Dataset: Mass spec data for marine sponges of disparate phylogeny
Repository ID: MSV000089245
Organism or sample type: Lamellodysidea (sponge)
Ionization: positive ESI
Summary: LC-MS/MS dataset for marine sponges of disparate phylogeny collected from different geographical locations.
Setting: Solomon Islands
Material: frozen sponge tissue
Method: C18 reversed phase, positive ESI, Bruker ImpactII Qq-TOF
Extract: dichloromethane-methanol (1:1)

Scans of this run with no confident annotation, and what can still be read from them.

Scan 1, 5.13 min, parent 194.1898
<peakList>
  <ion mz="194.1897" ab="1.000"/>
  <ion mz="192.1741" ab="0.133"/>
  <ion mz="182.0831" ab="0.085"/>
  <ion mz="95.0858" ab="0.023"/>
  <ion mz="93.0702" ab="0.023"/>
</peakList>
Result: Composition C13H24N+; not identified further.

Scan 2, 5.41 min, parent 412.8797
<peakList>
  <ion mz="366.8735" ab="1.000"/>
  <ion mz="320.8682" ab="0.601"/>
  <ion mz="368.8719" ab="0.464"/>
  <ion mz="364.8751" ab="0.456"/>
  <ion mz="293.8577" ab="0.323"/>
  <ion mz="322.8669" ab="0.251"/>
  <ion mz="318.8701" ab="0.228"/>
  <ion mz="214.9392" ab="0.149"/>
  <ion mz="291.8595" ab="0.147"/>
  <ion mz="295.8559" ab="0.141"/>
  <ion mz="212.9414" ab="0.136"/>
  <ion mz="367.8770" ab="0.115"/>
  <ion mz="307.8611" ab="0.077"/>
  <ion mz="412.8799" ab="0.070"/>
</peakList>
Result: Likely inorganic or metal-containing ion.

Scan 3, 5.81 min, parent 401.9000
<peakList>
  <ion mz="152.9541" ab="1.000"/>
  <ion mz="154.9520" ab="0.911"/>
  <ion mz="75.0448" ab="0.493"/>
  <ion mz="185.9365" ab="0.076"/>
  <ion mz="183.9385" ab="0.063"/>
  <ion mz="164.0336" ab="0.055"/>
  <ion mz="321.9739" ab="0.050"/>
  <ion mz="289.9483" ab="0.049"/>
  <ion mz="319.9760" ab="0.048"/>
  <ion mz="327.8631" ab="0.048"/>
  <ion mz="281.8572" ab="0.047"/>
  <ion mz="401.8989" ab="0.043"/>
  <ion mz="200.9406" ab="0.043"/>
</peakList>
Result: Likely inorganic or metal-containing ion.

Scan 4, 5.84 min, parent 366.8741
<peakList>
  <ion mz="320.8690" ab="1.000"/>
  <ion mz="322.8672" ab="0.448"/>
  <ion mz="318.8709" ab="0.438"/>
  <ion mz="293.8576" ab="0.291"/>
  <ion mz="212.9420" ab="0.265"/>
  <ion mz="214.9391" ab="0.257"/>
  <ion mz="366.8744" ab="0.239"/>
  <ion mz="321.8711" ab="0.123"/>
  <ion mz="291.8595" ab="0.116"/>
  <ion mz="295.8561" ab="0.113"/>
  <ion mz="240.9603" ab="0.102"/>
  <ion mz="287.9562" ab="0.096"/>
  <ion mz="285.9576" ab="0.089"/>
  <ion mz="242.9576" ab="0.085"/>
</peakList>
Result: Precursor loses CH2O2 to 320.8690, CH4S to 318.8709. No formula scored well. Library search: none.

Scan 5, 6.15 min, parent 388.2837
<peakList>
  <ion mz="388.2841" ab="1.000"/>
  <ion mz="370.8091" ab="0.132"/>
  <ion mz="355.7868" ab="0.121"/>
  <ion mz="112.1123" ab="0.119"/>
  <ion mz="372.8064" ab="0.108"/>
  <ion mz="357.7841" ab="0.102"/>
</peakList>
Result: Tentative composition C24H38NO3+.

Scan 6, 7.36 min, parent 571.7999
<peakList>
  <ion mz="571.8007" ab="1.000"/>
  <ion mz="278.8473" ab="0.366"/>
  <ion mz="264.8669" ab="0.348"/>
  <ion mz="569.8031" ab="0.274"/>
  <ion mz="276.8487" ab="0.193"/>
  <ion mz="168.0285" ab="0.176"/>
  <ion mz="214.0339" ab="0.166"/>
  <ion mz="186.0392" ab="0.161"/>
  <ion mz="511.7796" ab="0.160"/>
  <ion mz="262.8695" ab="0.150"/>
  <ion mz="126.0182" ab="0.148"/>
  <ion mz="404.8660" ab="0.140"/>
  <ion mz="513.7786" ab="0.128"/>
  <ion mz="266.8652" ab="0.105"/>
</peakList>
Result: Likely inorganic or metal-containing ion.

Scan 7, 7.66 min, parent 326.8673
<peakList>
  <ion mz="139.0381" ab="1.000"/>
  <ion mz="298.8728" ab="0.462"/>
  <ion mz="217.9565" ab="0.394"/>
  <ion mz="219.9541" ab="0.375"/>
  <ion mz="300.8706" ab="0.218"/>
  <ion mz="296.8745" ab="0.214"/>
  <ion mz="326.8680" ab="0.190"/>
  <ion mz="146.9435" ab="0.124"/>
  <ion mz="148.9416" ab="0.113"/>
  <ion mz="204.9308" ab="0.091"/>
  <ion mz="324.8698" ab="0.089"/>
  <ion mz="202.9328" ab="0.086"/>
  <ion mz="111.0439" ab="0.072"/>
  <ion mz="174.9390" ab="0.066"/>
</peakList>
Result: Likely inorganic or metal-containing ion.

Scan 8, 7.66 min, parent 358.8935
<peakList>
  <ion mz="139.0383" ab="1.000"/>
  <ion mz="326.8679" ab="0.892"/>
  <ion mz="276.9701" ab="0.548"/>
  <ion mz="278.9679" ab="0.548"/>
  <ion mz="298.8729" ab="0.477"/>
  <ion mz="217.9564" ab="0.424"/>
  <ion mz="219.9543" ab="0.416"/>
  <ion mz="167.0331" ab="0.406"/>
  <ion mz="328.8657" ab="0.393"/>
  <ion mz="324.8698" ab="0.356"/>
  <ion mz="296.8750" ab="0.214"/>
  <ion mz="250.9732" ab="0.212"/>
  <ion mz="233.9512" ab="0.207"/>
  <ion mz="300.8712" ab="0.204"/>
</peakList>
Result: Likely inorganic or metal-containing ion.

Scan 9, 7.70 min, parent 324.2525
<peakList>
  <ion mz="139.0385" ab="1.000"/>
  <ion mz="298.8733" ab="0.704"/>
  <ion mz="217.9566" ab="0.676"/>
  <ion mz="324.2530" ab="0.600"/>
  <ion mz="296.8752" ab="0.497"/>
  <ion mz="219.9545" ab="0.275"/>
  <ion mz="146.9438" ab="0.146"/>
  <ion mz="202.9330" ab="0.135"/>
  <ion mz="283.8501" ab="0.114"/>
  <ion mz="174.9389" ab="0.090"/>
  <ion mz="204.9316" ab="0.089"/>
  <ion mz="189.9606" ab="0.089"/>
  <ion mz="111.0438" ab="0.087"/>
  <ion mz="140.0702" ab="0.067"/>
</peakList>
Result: Tentative composition C19H34NO3+. A better scan would help confirm this. Much of the strong signal is not assigned to this ion.

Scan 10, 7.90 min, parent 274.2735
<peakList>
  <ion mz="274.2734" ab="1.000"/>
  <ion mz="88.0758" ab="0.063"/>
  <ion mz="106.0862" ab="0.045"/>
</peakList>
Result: Composition C16H36NO2+; not identified further. A better scan would help confirm this.
Annotated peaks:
m/z 88.0758 C4H10NO+
m/z 106.0862 C4H12NO2+
m/z 274.2734 precursor
Ranked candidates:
Palmitic acid, CCCCCCCCCCCCCCCC(=O)O as [M+NH4]+: 0.30
Lauryldiethanolamine, CCCCCCCCCCCCN(CCO)CCO as [M+H]+: 0.20
other: 0.50

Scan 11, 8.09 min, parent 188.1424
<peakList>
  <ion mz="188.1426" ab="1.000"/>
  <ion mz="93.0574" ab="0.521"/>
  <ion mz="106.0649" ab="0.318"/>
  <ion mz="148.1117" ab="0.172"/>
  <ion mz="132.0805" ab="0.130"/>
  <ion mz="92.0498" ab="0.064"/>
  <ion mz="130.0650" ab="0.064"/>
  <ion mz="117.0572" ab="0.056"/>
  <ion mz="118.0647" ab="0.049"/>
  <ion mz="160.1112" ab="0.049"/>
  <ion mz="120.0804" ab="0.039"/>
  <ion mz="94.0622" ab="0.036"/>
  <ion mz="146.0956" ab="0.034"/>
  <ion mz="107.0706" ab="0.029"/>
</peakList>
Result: Ion C13H18N+, likely [M+H]+ of C13H17N; structure open.
Annotated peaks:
m/z 92.0498 C6H6N+
m/z 93.0574 C6H7N+•
m/z 106.0649 C7H8N+
m/z 117.0572 C8H7N+•
m/z 118.0647 C8H8N+
m/z 120.0804 C8H10N+
m/z 130.0650 C9H8N+
m/z 132.0805 C9H10N+
m/z 146.0956 C10H12N+
m/z 148.1117 C10H14N+
m/z 160.1112 C11H14N+
m/z 188.1426 precursor

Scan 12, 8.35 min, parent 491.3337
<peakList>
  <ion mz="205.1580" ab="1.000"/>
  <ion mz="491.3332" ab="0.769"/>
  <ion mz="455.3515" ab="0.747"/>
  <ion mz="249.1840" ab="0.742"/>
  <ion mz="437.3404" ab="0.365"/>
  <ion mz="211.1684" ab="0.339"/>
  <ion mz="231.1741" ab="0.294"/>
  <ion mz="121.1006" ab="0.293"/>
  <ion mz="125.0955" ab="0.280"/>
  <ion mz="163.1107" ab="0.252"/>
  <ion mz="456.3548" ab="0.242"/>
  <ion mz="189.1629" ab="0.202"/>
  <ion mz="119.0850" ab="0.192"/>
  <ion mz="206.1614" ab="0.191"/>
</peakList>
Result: By mass alone: 121.1006 C9H13+, 119.0850 C9H11+. No formula scored well. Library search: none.

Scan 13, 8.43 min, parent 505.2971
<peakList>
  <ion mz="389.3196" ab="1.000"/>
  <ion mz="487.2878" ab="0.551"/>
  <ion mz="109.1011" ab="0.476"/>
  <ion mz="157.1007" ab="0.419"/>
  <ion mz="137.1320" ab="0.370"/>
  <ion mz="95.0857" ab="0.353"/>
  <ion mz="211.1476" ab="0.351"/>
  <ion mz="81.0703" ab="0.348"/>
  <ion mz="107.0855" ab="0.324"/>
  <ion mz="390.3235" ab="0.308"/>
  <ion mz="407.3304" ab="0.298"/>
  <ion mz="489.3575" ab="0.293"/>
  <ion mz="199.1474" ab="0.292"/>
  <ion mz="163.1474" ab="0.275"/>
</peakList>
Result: Precursor loses H2O to 487.2878. By mass alone: 163.1474 C12H19+, 157.1007 C12H13+, 137.1320 C10H17+, 109.1011 C8H13+, 107.0855 C8H11+, 95.0857 C7H11+, 81.0703 C6H9+. No formula scored well. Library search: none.

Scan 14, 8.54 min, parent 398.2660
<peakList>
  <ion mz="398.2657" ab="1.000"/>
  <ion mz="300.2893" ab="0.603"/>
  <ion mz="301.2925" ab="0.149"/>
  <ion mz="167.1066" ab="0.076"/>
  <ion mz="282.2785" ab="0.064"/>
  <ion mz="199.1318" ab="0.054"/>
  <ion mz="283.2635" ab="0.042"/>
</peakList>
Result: Ion C18H41NO6P+, likely [M+H]+ of C18H40NO6P; structure open.
Annotated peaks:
m/z 167.1066 C10H15O2+
m/z 199.1318 C11H19O3+
m/z 300.2893 C18H38NO2+
m/z 398.2657 precursor

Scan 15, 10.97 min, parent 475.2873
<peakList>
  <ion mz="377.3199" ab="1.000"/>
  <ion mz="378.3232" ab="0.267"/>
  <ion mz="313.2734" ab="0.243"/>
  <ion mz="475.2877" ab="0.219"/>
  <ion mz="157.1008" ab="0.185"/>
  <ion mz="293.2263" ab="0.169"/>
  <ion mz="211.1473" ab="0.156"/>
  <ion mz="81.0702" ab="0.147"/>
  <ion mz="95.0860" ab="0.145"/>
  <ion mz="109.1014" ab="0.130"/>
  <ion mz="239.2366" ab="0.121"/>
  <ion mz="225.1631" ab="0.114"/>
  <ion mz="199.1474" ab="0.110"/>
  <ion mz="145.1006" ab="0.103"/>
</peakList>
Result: By mass alone: 157.1008 C12H13+, 145.1006 C11H13+, 109.1014 C8H13+, 95.0860 C7H11+, 81.0702 C6H9+. Tentative formulas, best first: C28H43O4S+ (86% of fragment height). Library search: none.

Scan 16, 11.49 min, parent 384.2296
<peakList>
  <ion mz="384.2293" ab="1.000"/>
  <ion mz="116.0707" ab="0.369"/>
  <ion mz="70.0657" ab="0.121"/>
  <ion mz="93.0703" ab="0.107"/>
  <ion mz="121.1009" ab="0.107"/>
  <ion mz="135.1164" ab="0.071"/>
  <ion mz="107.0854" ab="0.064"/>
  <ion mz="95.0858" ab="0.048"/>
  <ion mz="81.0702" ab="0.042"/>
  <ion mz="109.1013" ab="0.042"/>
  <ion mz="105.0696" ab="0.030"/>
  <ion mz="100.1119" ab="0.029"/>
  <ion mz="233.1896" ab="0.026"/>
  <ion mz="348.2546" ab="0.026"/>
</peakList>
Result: By mass alone: 135.1164 C10H15+, 121.1009 C9H13+, 116.0707 C5H10NO2+, 109.1013 C8H13+, 107.0854 C8H11+, 105.0696 C8H9+, 100.1119 C6H14N+, 95.0858 C7H11+, 93.0703 C7H9+, 81.0702 C6H9+, 70.0657 C4H8N+. Tentative formulas, best first: C20H35NO4P+ (92% of fragment height). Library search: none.

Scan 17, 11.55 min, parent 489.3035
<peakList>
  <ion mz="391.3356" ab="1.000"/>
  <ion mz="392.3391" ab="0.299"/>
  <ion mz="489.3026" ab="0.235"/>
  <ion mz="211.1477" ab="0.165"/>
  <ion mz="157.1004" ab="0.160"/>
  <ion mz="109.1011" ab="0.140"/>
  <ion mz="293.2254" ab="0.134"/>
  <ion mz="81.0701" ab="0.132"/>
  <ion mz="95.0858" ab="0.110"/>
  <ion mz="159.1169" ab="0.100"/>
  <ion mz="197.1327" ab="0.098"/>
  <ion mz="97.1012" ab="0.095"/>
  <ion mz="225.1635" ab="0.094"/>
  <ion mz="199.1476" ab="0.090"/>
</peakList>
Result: By mass alone: 159.1169 C12H15+, 157.1004 C12H13+, 109.1011 C8H13+, 97.1012 C7H13+, 95.0858 C7H11+, 81.0701 C6H9+. Tentative formulas, best first: C29H45O4S+ (92% of fragment height). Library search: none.

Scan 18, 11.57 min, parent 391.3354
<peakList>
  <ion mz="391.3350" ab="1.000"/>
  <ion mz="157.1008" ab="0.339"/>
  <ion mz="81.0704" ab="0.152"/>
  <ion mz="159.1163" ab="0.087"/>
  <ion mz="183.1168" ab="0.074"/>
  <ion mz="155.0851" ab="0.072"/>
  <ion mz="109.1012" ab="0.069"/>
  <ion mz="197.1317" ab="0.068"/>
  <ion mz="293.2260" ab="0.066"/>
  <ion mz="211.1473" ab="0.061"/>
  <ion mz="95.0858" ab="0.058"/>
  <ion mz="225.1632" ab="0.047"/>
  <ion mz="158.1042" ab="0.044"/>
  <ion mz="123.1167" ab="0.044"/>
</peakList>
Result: Tentative composition C29H43+. Class: Steroids and steroid derivatives.
Annotated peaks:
m/z 81.0704 C6H9+
m/z 95.0858 C7H11+
m/z 109.1012 C8H13+
m/z 123.1167 C9H15+
m/z 155.0851 C12H11+
m/z 157.1008 C12H13+
m/z 159.1163 C12H15+
m/z 183.1168 C14H15+
m/z 197.1317 C15H17+
m/z 211.1473 C16H19+
m/z 225.1632 C17H21+
m/z 293.2260 C22H29+
m/z 391.3350 precursor

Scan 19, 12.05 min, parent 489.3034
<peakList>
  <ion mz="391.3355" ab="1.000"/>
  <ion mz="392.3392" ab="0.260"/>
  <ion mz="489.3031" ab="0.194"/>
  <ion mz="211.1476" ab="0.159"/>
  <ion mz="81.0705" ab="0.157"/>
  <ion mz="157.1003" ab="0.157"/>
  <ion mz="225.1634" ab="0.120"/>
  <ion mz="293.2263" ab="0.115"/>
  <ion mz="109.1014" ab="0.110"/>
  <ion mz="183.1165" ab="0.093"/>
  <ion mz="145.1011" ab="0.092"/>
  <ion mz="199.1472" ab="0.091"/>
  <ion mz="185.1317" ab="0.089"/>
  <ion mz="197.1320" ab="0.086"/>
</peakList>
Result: By mass alone: 157.1003 C12H13+, 145.1011 C11H13+, 109.1014 C8H13+, 81.0705 C6H9+. Tentative formulas, best first: C29H45O4S+ (93% of fragment height). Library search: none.

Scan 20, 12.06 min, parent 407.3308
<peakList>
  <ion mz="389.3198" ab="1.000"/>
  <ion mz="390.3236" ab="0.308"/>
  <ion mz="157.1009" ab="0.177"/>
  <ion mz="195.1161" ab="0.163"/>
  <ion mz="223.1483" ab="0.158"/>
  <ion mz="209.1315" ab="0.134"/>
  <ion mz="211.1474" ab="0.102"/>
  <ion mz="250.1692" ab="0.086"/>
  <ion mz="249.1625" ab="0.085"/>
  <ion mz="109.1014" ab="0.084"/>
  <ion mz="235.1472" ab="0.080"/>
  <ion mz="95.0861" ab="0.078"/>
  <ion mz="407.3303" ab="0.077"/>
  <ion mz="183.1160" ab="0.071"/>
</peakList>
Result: Tentative composition C29H43O+. Class: Steroids and steroid derivatives.
Annotated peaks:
m/z 95.0861 C7H11+
m/z 109.1014 C8H13+
m/z 157.1009 C12H13+
m/z 183.1160 C14H15+
m/z 195.1161 C15H15+
m/z 209.1315 C16H17+
m/z 211.1474 C16H19+
m/z 223.1483 C17H19+
m/z 235.1472 C18H19+
m/z 249.1625 C19H21+
m/z 389.3198 C29H41+
m/z 407.3303 precursor

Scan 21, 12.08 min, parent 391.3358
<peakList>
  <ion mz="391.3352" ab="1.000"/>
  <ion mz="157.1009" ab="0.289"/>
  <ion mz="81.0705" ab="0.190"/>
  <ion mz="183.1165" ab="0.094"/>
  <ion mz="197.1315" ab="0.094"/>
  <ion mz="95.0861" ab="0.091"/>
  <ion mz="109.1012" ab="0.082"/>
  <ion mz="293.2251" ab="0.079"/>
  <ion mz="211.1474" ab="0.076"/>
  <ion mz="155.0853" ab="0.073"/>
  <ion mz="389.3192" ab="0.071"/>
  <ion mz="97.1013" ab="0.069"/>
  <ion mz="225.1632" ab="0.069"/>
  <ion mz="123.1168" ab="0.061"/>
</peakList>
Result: Tentative composition C29H43+. Class: Steroids and steroid derivatives.
Annotated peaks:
m/z 81.0705 C6H9+
m/z 95.0861 C7H11+
m/z 97.1013 C7H13+
m/z 109.1012 C8H13+
m/z 123.1168 C9H15+
m/z 155.0853 C12H11+
m/z 157.1009 C12H13+
m/z 183.1165 C14H15+
m/z 197.1315 C15H17+
m/z 211.1474 C16H19+
m/z 225.1632 C17H21+
m/z 293.2251 C22H29+
m/z 391.3352 precursor

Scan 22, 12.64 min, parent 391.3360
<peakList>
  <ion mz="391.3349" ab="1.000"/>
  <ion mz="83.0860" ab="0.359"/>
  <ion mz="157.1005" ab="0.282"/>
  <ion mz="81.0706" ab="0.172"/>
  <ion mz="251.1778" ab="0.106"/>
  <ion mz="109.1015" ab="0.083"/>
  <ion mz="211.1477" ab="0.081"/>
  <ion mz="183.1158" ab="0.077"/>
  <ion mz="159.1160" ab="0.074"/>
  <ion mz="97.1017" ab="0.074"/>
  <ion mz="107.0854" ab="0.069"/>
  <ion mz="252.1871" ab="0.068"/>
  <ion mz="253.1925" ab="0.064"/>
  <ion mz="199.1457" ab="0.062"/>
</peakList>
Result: Tentative composition C29H43+.
Annotated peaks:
m/z 81.0706 C6H9+
m/z 83.0860 C6H11+
m/z 97.1017 C7H13+
m/z 107.0854 C8H11+
m/z 109.1015 C8H13+
m/z 157.1005 C12H13+
m/z 159.1160 C12H15+
m/z 183.1158 C14H15+
m/z 211.1477 C16H19+
m/z 252.1871 C19H24+•
m/z 391.3349 precursor

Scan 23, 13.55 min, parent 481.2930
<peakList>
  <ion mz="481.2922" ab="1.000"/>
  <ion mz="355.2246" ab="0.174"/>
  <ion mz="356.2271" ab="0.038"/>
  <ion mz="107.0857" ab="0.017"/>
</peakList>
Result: Ion C28H42NaO5+, likely [M+Na]+ of C28H42O5; structure open. A better scan would help confirm this.
Annotated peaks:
m/z 107.0857 C8H11+
m/z 355.2246 C21H32NaO3+
m/z 481.2922 precursor
Ranked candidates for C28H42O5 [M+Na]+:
Chaxine B, CC(C)C(C)C=CC(C)C1CCC2C(=CC(=O)OC3(C)CCC(O)CC3=O)C(=O)CCC21C: 0.29
other: 0.71

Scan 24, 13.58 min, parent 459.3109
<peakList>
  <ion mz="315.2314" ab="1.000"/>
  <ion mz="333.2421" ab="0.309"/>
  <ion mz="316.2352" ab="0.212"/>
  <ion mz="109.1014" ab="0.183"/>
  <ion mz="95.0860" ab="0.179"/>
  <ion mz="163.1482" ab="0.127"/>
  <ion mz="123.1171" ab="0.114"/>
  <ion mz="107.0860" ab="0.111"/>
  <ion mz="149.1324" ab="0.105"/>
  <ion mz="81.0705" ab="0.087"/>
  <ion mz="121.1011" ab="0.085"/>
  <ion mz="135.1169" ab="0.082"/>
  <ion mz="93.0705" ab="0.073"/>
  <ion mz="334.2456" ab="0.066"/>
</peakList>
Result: Ion C28H43O5+, likely [M+H]+ of C28H42O5; structure open. Class: Prenol lipids.
Annotated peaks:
m/z 81.0705 C6H9+
m/z 93.0705 C7H9+
m/z 95.0860 C7H11+
m/z 107.0860 C8H11+
m/z 109.1014 C8H13+
m/z 121.1011 C9H13+
m/z 123.1171 C9H15+
m/z 135.1169 C10H15+
m/z 149.1324 C11H17+
m/z 163.1482 C12H19+
m/z 315.2314 C21H31O2+
m/z 333.2421 C21H33O3+
Ranked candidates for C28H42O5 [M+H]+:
Chaxine B, CC(C)C(C)C=CC(C)C1CCC2C(=CC(=O)OC3(C)CCC(O)CC3=O)C(=O)CCC21C: 0.25
CC(C)C(C)C=CC(C)C1CCC2C(=CC(=O)OC3CCC(C)(O)C(=O)C3)C(=O)CCC21C: 0.13
other: 0.62

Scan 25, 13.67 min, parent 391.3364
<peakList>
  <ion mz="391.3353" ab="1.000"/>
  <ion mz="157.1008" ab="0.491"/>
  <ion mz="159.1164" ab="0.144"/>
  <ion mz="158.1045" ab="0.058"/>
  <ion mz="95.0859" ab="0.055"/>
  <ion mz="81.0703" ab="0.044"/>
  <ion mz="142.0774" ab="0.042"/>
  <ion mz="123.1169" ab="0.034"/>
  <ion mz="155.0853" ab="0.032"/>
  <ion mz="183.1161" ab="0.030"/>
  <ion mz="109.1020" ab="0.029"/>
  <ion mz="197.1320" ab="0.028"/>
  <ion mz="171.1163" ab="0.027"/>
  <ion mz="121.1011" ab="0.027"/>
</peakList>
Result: Tentative composition C29H43+. Another ion of the same compound would help confirm this.
Annotated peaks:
m/z 81.0703 C6H9+
m/z 95.0859 C7H11+
m/z 109.1020 C8H13+
m/z 121.1011 C9H13+
m/z 123.1169 C9H15+
m/z 155.0853 C12H11+
m/z 157.1008 C12H13+
m/z 159.1164 C12H15+
m/z 171.1163 C13H15+
m/z 183.1161 C14H15+
m/z 197.1320 C15H17+
m/z 391.3353 precursor

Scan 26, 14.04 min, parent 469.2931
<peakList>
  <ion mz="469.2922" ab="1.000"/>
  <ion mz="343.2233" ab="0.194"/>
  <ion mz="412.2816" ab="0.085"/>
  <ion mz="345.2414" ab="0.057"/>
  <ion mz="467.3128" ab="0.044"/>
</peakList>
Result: Ion C27H42NaO5+, likely [M+Na]+ of C27H42O5; structure open. A better scan would help confirm this.
Annotated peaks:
m/z 343.2233 C20H32NaO3+
m/z 469.2922 precursor

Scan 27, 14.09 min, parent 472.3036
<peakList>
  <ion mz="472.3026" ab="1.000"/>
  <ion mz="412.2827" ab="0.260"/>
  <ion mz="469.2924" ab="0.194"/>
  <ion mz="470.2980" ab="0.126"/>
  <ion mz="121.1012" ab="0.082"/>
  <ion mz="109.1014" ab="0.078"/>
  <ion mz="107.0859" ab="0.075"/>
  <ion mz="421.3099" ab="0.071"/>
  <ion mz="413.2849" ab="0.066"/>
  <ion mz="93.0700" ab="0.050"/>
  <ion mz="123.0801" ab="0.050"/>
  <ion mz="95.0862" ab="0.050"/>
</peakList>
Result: Ion C26H43NNaO5+, likely [M+Na]+ of C26H43NO5; structure open.
Annotated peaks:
m/z 93.0700 C7H9+
m/z 95.0862 C7H11+
m/z 107.0859 C8H11+
m/z 109.1014 C8H13+
m/z 121.1012 C9H13+
m/z 123.0801 C8H11O+
m/z 412.2827 C24H39NNaO3+

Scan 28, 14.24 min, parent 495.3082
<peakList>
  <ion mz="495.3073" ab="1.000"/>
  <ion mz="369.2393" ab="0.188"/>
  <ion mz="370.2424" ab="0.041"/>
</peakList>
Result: Tentative composition C29H44NaO5+. Class: Steroids and steroid derivatives.
Annotated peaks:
m/z 369.2393 C22H34NaO3+
m/z 495.3073 precursor

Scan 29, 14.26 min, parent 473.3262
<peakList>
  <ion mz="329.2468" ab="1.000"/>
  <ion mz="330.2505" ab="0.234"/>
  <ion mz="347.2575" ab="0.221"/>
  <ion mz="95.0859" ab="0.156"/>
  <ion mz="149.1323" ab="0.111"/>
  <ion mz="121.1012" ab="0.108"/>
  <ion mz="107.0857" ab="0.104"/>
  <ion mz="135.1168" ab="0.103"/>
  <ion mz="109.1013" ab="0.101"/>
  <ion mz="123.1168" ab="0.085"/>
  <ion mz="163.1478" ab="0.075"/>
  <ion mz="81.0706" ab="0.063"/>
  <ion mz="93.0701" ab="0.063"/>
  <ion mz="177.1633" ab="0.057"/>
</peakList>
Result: Ion C29H45O5+, likely [M+H]+ of C29H44O5; structure open. Class: Prenol lipids.
Annotated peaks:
m/z 81.0706 C6H9+
m/z 93.0701 C7H9+
m/z 95.0859 C7H11+
m/z 107.0857 C8H11+
m/z 109.1013 C8H13+
m/z 121.1012 C9H13+
m/z 123.1168 C9H15+
m/z 135.1168 C10H15+
m/z 149.1323 C11H17+
m/z 163.1478 C12H19+
m/z 177.1633 C13H21+
m/z 329.2468 C22H33O2+
m/z 347.2575 C22H35O3+
